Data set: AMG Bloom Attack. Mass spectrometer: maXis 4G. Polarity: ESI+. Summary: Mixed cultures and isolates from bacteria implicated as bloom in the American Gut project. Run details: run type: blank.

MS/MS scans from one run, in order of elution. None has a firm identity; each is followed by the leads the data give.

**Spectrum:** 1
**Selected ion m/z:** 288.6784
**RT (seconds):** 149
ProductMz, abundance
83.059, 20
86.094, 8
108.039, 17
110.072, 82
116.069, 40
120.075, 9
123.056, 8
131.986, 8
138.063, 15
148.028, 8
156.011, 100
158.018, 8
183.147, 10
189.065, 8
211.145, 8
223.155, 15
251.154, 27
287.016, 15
No annotation.

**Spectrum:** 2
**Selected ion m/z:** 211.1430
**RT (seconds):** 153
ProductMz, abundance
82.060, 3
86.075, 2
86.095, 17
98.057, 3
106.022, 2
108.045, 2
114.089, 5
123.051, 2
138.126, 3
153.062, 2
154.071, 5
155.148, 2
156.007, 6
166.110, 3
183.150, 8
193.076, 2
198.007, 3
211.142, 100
Tentatively Cyclo(proline-leucine), CC(C)CC1NC(=O)C2CCCN2C1=O or a related isomer (C11H18N2O2, [M+H]+).

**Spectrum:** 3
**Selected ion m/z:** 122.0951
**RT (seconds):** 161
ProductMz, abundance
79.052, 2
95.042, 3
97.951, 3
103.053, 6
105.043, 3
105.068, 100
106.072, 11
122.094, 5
Mass differences fit NH3 to 105.068. Ion formula C8H12N+; adduct and structure open. Likely class: Benzene and substituted derivatives. A better scan would help confirm this. Confidence 0.91.

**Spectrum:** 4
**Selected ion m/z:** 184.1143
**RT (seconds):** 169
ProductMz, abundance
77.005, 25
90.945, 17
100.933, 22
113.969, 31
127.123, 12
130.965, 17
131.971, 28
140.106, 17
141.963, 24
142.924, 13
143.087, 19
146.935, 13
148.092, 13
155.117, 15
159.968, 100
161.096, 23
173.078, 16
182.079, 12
Mass differences fit 2 H2O to 148.092.

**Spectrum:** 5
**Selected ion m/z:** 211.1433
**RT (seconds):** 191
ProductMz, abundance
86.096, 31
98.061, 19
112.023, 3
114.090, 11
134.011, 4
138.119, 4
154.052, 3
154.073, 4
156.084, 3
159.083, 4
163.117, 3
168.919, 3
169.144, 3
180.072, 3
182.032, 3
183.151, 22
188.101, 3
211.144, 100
Tentatively Cyclo(proline-leucine), CC(C)CC1NC(=O)C2CCCN2C1=O or a related isomer (C11H18N2O2, [M+H]+). Likely class: Carboxylic acids and derivatives. Confidence 0.56.
Possible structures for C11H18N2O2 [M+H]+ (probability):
- Cyclo(proline-leucine), CC(C)CC1NC(=O)C2CCCN2C1=O: 56%
- something else: 44%

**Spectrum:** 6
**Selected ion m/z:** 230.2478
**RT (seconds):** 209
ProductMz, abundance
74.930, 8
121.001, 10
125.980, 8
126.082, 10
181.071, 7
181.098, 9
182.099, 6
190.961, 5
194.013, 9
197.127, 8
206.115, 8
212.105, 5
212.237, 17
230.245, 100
Mass differences fit H2O to 212.237. Tentative composition C14H32NO+.

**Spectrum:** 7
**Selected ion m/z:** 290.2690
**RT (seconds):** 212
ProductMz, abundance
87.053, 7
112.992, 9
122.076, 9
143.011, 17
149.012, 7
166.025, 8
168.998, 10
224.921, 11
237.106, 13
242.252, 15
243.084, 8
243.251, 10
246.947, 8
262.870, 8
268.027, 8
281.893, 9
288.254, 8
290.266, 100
Tentative composition C16H36NO3+. A better scan would help confirm this.

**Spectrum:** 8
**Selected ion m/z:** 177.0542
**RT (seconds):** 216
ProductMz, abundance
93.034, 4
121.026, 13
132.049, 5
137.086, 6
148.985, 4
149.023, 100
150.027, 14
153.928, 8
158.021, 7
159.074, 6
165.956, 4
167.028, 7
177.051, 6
Mass differences fit C2H4 to 149.023. Ion formula C10H9O3+; adduct and structure open. A better scan would help confirm this. Confidence 0.98.
Possible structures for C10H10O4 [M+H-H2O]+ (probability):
- Monoethyl phthalate, CCOC(=O)c1ccccc1C(=O)O: 32%
- something else: 68%
